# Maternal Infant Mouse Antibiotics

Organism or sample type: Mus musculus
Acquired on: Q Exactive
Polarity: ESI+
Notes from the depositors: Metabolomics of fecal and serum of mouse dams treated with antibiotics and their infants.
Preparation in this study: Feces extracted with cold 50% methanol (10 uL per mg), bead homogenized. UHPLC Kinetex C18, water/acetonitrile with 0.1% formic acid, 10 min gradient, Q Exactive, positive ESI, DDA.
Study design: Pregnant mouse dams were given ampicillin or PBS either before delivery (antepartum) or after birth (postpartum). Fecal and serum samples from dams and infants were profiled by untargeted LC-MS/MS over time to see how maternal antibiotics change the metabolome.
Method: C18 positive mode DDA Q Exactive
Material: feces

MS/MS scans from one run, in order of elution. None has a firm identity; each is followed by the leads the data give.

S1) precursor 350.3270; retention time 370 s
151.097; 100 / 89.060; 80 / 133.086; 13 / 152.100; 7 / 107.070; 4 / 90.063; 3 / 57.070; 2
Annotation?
Tentatively 2-[2-(2-tridecoxyethoxy)ethoxy]ethanol, CCCCCCCCCCCCCOCCOCCOCCO or a related isomer (C19H40O4, [M+NH4]+). Class: Organooxygen compounds. (p = 0.50).
Ranked candidates for C19H40O4 [M+NH4]+: 2-[2-(2-tridecoxyethoxy)ethoxy]ethanol, CCCCCCCCCCCCCOCCOCCOCCO (0.50) | 2-[2-(2-tridecan-2-yloxyethoxy)ethoxy]ethanol, CCCCCCCCCCCC(C)OCCOCCOCCO (0.09) | not listed (0.41)
Assigned peaks: m/z 151.097 C6H15O4+ | m/z 107.070 C4H11O3+

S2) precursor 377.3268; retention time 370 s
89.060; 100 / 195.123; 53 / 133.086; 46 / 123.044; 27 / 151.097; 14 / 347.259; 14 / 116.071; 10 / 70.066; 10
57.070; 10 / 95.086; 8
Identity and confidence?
Tentatively 2-[2-[2-(2-tridecoxyethoxy)ethoxy]ethoxy]ethanol, CCCCCCCCCCCCCOCCOCCOCCOCCO or a related isomer (C21H44O5, [M+H]+). Class: Organooxygen compounds. (p = 0.57).
Ranked candidates for C21H44O5 [M+H]+: 2-[2-[2-(2-tridecoxyethoxy)ethoxy]ethoxy]ethanol, CCCCCCCCCCCCCOCCOCCOCCOCCO (0.57) | not listed (0.43)
Assigned peaks: m/z 195.123 C8H19O5+ | m/z 151.097 C6H15O4+ | m/z 95.086 C7H11+ | m/z 57.070 C4H9+

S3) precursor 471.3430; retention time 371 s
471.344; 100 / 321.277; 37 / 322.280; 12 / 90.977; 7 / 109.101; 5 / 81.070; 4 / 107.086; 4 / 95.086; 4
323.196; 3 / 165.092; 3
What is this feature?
Tentative composition C25H47N2O6+. Another ion of the same compound would help confirm this.

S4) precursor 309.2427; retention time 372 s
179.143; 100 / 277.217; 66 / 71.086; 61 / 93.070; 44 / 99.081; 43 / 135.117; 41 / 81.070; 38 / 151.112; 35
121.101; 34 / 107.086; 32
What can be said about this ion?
A weak lead: FA 18:3;O methyl ester, C19H32O3, [M+H]+. (p = 0.65).
Assigned peaks: m/z 277.217 C18H29O2+ | m/z 179.143 C12H19O+ | m/z 151.112 C10H15O+ | m/z 135.117 C10H15+ | m/z 107.086 C8H11+ | m/z 99.081 C6H11O+ | m/z 93.070 C7H9+ | m/z 81.070 C6H9+ | m/z 71.086 C5H11+

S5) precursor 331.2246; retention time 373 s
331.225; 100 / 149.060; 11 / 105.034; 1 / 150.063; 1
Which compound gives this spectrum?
Tentative composition C19H32NaO3+. Another ion of the same compound would help confirm this. (p = 0.74).
Assigned peaks: m/z 331.225 precursor | m/z 149.060 C9H9O2+ | m/z 105.034 C7H5O+

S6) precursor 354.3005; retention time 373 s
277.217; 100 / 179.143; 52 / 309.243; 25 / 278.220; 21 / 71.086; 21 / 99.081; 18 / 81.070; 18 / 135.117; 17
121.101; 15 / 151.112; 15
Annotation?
A weak lead: FA 20:3;O methyl ester, C21H36O3, [M+NH4]+. (p = 0.54).
Assigned peaks: m/z 309.243 C19H33O3+ | m/z 277.217 C18H29O2+ | m/z 179.143 C12H19O+ | m/z 151.112 C10H15O+ | m/z 135.117 C10H15+ | m/z 99.081 C6H11O+ | m/z 81.070 C6H9+ | m/z 71.086 C5H11+

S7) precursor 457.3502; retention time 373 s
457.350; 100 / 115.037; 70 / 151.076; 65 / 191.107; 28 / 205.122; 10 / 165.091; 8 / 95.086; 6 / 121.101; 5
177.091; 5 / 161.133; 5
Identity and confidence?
Fragments with one fitting formula: 165.091 C10H13O2+, 161.133 C12H17+, 151.076 C9H11O2+, 95.086 C7H11+.

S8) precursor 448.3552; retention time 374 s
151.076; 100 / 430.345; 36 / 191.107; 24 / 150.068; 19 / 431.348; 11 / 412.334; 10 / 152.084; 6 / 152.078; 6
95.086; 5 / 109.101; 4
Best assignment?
Tentative formulas, best first: C24H51NO4P+ (score 0.55, explains 76%); C26H46N3O3+ (score 0.10, explains 71%). Top candidate: [M+H]+ of C24H50NO4P. If C24H51NO4P+: fragments: 430.345 C24H49NO3P+, 109.101 C8H13+, 95.086 C7H11+. Precursor loses H2O to 430.345.

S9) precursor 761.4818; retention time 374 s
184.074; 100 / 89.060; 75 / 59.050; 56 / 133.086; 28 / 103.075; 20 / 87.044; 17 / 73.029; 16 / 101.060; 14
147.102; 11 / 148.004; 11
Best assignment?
Fragments with one fitting formula: 147.102 C7H15O3+, 133.086 C6H13O3+, 103.075 C5H11O2+, 101.060 C5H9O2+, 89.060 C4H9O2+, 87.044 C4H7O2+, 73.029 C3H5O2+, 59.050 C3H7O+. Often a marker: 133.086 (polyethylene glycol unit), 89.060 (polyethylene glycol unit); isomers are possible.

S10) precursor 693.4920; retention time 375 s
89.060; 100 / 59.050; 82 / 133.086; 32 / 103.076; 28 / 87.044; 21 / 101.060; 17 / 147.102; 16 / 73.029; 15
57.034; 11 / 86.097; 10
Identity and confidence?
Fragments with one fitting formula: 147.102 C7H15O3+, 133.086 C6H13O3+, 103.076 C5H11O2+, 101.060 C5H9O2+, 89.060 C4H9O2+, 87.044 C4H7O2+, 86.097 C5H12N+, 73.029 C3H5O2+, 59.050 C3H7O+, 57.034 C3H5O+. Often a marker: 133.086 (polyethylene glycol unit), 89.060 (polyethylene glycol unit); isomers are possible.

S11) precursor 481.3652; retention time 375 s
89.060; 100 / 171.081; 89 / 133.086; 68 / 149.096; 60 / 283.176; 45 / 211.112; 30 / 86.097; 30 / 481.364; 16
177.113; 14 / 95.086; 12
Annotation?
Fragments with one fitting formula: 149.096 C10H13O+, 133.086 C6H13O3+, 95.086 C7H11+, 89.060 C4H9O2+, 86.097 C5H12N+. Often a marker: 133.086 (polyethylene glycol unit), 89.060 (polyethylene glycol unit), 86.097 (leucine or isoleucine immonium); isomers are possible.

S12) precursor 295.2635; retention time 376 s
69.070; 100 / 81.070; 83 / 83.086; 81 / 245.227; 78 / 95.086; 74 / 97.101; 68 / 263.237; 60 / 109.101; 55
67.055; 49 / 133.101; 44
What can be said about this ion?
A weak lead: FA 18:1;O methyl ester, C19H36O3, [M+H-H2O]+. (p = 0.66).
Assigned peaks: m/z 263.237 C18H31O+ | m/z 245.227 C18H29+ | m/z 133.101 C10H13+ | m/z 109.101 C8H13+ | m/z 97.101 C7H13+ | m/z 95.086 C7H11+ | m/z 83.086 C6H11+ | m/z 81.070 C6H9+ | m/z 69.070 C5H9+ | m/z 67.055 C5H7+

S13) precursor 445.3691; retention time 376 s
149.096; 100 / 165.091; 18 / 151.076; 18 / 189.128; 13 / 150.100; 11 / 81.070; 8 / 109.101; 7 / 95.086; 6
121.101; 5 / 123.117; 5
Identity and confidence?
Tentative composition C29H49O3+. Class: Prenol lipids. (p = 0.67).
Assigned peaks: m/z 189.128 C13H17O+ | m/z 165.091 C10H13O2+ | m/z 151.076 C9H11O2+ | m/z 149.096 C10H13O+ | m/z 123.117 C9H15+ | m/z 109.101 C8H13+ | m/z 95.086 C7H11+ | m/z 81.070 C6H9+

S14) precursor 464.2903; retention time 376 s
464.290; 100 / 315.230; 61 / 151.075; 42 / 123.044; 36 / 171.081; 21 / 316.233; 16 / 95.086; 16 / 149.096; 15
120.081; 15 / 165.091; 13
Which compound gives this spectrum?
Fragments with one fitting formula: 165.091 C10H13O2+, 149.096 C10H13O+, 123.044 C7H7O2+, 120.081 C8H10N+, 95.086 C7H11+. Often a marker: 120.081 (phenylalanine immonium); isomers are possible.

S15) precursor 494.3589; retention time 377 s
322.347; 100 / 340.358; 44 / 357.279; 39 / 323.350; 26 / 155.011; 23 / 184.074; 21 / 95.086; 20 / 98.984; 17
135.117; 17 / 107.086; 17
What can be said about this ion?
Tentative formulas, best first: C27H48N3O5+ (score 0.77, explains 76%). Top candidate: [M+H]+ of C27H47N3O5. If C27H48N3O5+: fragment formulas: 357.279 C24H37O2+, 322.347 C22H44N+, 135.117 C10H15+, 107.086 C8H11+, 95.086 C7H11+.

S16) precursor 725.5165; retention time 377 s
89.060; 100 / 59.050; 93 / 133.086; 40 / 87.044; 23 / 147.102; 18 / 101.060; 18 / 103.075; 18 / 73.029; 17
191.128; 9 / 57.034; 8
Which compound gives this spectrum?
Tentative formulas, best first: C36H73N2O12+ (score 0.17, explains 92%). Fragments with one fitting formula: 147.102 C7H15O3+, 133.086 C6H13O3+, 103.075 C5H11O2+, 101.060 C5H9O2+, 89.060 C4H9O2+, 87.044 C4H7O2+, 73.029 C3H5O2+, 59.050 C3H7O+, 57.034 C3H5O+. Often a marker: 133.086 (polyethylene glycol unit), 89.060 (polyethylene glycol unit); isomers are possible.

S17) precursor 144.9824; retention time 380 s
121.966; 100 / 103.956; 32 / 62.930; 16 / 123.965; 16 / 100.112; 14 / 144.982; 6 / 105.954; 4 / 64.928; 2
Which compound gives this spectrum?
Reads as inorganic or metal-containing ion. (p = 0.80)

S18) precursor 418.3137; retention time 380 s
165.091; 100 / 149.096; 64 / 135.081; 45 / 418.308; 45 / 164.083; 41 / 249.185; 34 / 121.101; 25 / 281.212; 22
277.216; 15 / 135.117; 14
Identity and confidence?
Tentative composition C20H45NNaO6+. Another ion of the same compound would help confirm this. (p = 0.52).
Assigned peaks: m/z 281.212 C17H29O3+ | m/z 277.216 C18H29O2+ | m/z 165.091 C10H13O2+ | m/z 149.096 C10H13O+ | m/z 135.117 C10H15+ | m/z 135.081 C9H11O+

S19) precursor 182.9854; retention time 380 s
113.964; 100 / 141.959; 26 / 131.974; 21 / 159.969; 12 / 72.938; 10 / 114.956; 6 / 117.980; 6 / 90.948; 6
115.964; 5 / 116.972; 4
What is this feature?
Reads as inorganic or metal-containing ion. (p = 0.80)

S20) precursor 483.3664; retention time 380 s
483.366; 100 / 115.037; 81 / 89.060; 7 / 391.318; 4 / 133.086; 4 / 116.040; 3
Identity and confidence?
Likely formula C26H52O6 ([M+Na]+, ion C26H52NaO6+). (p = 0.87).
Assigned peaks: m/z 483.366 precursor | m/z 391.318 C23H44NaO3+ | m/z 115.037 C3H8NaO3+

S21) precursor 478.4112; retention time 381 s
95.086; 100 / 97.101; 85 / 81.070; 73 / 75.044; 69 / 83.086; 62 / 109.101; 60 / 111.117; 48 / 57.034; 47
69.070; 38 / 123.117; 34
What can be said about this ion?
Likely formula C26H52O6 ([M+NH4]+, ion C26H56NO6+). Another ion of the same compound would help confirm this. (p = 0.81).
Assigned peaks: m/z 123.117 C9H15+ | m/z 111.117 C8H15+ | m/z 109.101 C8H13+ | m/z 97.101 C7H13+ | m/z 95.086 C7H11+ | m/z 83.086 C6H11+ | m/z 81.070 C6H9+ | m/z 75.044 C3H7O2+ | m/z 69.070 C5H9+ | m/z 57.034 C3H5O+

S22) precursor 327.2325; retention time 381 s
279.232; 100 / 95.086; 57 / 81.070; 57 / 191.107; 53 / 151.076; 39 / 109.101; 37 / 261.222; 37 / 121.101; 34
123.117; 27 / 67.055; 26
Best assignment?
Fragments with one fitting formula: 151.076 C9H11O2+, 123.117 C9H15+, 109.101 C8H13+, 95.086 C7H11+, 81.070 C6H9+, 67.055 C5H7+.

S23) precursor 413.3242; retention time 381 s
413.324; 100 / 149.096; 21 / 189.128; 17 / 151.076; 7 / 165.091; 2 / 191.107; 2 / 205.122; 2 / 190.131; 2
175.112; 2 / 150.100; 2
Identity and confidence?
The ion is C22H46NaO5+. Another ion of the same compound would help confirm this.

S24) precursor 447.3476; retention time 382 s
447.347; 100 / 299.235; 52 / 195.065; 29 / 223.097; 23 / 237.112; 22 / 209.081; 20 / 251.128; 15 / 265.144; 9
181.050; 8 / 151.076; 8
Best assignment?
The ion is C28H47O4+. A better scan would help confirm this. (p = 0.91).
Assigned peaks: m/z 447.347 precursor | m/z 265.144 C15H21O4+ | m/z 251.128 C14H19O4+ | m/z 237.112 C13H17O4+ | m/z 223.097 C12H15O4+ | m/z 209.081 C11H13O4+ | m/z 195.065 C10H11O4+ | m/z 181.050 C9H9O4+ | m/z 151.076 C9H11O2+

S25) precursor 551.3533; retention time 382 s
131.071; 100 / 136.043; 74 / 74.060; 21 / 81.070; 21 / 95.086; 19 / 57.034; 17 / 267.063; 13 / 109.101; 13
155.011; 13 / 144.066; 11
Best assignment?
Fragments with one fitting formula: 144.066 C6H10NO3+, 131.071 C6H11O3+, 109.101 C8H13+, 95.086 C7H11+, 81.070 C6H9+, 74.060 C3H8NO+, 57.034 C3H5O+.

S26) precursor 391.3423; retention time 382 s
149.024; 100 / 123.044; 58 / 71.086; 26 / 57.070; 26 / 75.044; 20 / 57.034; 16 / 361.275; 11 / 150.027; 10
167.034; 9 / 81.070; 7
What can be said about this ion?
The ion is C22H47O5+. A better scan would help confirm this.

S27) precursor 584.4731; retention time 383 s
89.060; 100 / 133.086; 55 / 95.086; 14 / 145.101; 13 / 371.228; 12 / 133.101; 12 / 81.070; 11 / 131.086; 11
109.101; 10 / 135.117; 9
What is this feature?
Tentatively CCCCCCCCCCCCCCOCCOCCOCCOCCOCCOCCOCCOCCO or a related isomer (C30H62O9, [M+NH4]+). A better scan would help confirm this. (p = 0.50).
Ranked candidates for C30H62O9 [M+NH4]+: CCCCCCCCCCCCCCOCCOCCOCCOCCOCCOCCOCCOCCO (0.28) | not listed (0.72)
Assigned peaks: m/z 371.228 C16H35O9+ | m/z 145.101 C11H13+ | m/z 135.117 C10H15+ | m/z 133.101 C10H13+ | m/z 133.086 C6H13O3+ | m/z 131.086 C10H11+ | m/z 109.101 C8H13+ | m/z 95.086 C7H11+ | m/z 89.060 C4H9O2+ | m/z 81.070 C6H9+

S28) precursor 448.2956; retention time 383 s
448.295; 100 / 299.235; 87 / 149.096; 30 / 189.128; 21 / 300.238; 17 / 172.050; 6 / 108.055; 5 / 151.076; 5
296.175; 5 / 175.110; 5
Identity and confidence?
Fragments with one fitting formula: 151.076 C9H11O2+, 149.096 C10H13O+.

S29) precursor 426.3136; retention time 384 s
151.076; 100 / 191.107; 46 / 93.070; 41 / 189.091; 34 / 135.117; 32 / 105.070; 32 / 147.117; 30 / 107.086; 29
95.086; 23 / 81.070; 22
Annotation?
Tentative formulas, best first: C24H45NO3P+ (score 0.20, explains 100%). Fragments with one fitting formula: 151.076 C9H11O2+, 147.117 C11H15+, 135.117 C10H15+, 107.086 C8H11+, 105.070 C8H9+, 95.086 C7H11+, 93.070 C7H9+, 81.070 C6H9+.

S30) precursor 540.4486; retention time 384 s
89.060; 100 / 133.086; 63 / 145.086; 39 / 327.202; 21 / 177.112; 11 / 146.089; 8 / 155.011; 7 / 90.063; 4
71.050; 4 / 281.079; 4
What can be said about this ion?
Tentatively CCCCCCCCCCCCCCOCCOCCOCCOCCOCCOCCOCCO or a related isomer (C28H58O8, [M+NH4]+). Class: Organooxygen compounds. A better scan would help confirm this. (p = 0.54).
Ranked candidates for C28H58O8 [M+NH4]+: CCCCCCCCCCCCCCOCCOCCOCCOCCOCCOCCOCCO (0.54) | not listed (0.46)
Assigned peaks: m/z 327.202 C14H31O8+ | m/z 145.086 C7H13O3+ | m/z 71.050 C4H7O+

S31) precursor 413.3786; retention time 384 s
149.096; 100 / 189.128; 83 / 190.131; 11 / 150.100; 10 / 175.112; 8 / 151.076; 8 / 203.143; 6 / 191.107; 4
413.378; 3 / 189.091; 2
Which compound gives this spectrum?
Tentatively alpha-Tocopherol, Cc1c(C)c2c(c(C)c1O)CCC(C)(CCCC(C)CCCC(C)CCCC(C)C)O2 or a related isomer (C29H50O2, [M+H-H2O]+). Class: Prenol lipids. (p = 0.61).
Ranked candidates: alpha-Tocopherol, Cc1c(C)c2c(c(C)c1O)CCC(C)(CCCC(C)CCCC(C)CCCC(C)C)O2 as [M+H-H2O]+ (0.61) | 2,5,7,8-tetramethyl-2-(4,8,12-trimethyltridecyl)chromene, Cc1cc(C)c2c(c1C)OC(C)(CCCC(C)CCCC(C)CCCC(C)C)C=C2 as [M+H]+ (in silico) (0.04) | 2-hexadecyl-2,5,7,8-tetramethyl-3,4-dihydrochromen-6-ol, CCCCCCCCCCCCCCCCC1(C)CCc2c(C)c(O)c(C)c(C)c2O1 as [M+H-H2O]+ (0.03) | Cc1cc(C)c2c(c1C)OC(C)(CCCC(C)CCCC(C)CCCC(C)C)C(O)C2 as [M+H-H2O]+ (0.03) | Cc1c(C)c2c(c(C)c1O)CC(C)(CCCC(C)CCCC(C)CCCC(C)C)OC2 as [M+H-H2O]+ (0.03) | not listed (0.26)
Assigned peaks: m/z 413.378 precursor | m/z 203.143 C14H19O+ | m/z 189.128 C13H17O+ | m/z 175.112 C12H15O+ | m/z 149.096 C10H13O+

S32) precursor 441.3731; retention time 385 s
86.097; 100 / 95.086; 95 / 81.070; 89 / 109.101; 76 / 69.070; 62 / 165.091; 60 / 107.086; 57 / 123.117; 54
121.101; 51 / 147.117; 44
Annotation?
Fragments with one fitting formula: 165.091 C10H13O2+, 147.117 C11H15+, 123.117 C9H15+, 109.101 C8H13+, 107.086 C8H11+, 95.086 C7H11+, 86.097 C5H12N+, 81.070 C6H9+, 69.070 C5H9+. Often a marker: 86.097 (leucine or isoleucine immonium); isomers are possible.

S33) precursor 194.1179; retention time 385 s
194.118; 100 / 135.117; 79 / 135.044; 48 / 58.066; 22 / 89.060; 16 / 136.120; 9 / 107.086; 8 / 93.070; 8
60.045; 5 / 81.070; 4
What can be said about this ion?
Tentative composition C11H16NO2+. (p = 0.80).
Ranked candidates: (3-carboxyphenyl)methyl-trimethylazanium, C[N+](C)(C)Cc1cccc(C(=O)O)c1 as [M]+ (0.30) | (4-carboxyphenyl)methyl-trimethylazanium, C[N+](C)(C)Cc1ccc(C(=O)O)cc1 as [M]+ (0.17) | 1,3-Benzodioxolylbutanamine, CCC(N)Cc1ccc2c(c1)OCO2 as [M+H]+ (0.07) | not listed (0.46)
Assigned peaks: m/z 194.118 precursor | m/z 135.117 C10H15+ | m/z 135.044 C8H7O2+ | m/z 107.086 C8H11+ | m/z 93.070 C7H9+ | m/z 81.070 C6H9+ | m/z 60.045 C2H6NO+ | m/z 58.066 C3H8N+

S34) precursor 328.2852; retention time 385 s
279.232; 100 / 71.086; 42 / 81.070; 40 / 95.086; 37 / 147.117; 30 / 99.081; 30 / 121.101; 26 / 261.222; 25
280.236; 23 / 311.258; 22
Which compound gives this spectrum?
Likely formula C19H34O3 ([M+NH4]+, ion C19H38NO3+). (p = 0.90).
Assigned peaks: m/z 311.258 C19H35O3+ | m/z 279.232 C18H31O2+ | m/z 261.222 C18H29O+ | m/z 147.117 C11H15+ | m/z 99.081 C6H11O+ | m/z 95.086 C7H11+ | m/z 81.070 C6H9+ | m/z 71.086 C5H11+
